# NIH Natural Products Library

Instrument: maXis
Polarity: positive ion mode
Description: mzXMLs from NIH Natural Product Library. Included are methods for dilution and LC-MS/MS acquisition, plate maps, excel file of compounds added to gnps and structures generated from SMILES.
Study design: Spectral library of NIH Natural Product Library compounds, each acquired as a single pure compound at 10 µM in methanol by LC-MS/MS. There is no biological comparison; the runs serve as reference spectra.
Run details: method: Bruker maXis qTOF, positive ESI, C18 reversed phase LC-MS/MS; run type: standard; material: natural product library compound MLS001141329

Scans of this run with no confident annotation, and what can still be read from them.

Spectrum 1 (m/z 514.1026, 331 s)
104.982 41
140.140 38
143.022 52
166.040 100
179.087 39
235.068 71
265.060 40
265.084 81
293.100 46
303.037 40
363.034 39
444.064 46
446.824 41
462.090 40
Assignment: Tentatively Cc1c(OCC(=O)NC(Cc2ccc(Cl)cc2)C(=O)O)ccc2c(-c3ccccc3)cc(=O)oc12 (C27H22ClNO6, [M+Na]+). Another ion of the same compound would help confirm this.
Annotated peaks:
104.982 C2HO5+
143.022 C5H9ClNaO+
179.087 C14H11+
303.037 C14H13ClNaO4+

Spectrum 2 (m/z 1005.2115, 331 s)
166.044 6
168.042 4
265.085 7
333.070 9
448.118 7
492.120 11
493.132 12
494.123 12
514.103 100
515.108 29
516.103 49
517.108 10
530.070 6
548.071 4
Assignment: Tentatively Cc1c(OCC(=O)NC(Cc2ccc(Cl)cc2)C(=O)O)ccc2c(-c3ccccc3)cc(=O)oc12 (C27H22ClNO6, [2M+Na]+). Another ion of the same compound would help confirm this.
Annotated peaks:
166.044 C9H9ClN+

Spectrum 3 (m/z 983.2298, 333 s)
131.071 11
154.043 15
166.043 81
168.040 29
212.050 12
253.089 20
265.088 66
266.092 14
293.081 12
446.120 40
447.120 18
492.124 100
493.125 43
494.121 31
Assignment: [2M+H]+ of C27H22ClNO6; a weak lead is Cc1c(OCC(=O)NC(Cc2ccc(Cl)cc2)C(=O)O)ccc2c(-c3ccccc3)cc(=O)oc12 or something close to it. Another ion of the same compound would help confirm this.
Annotated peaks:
131.071 C6H11O3+
154.043 C8H9ClN+
166.043 C9H9ClN+
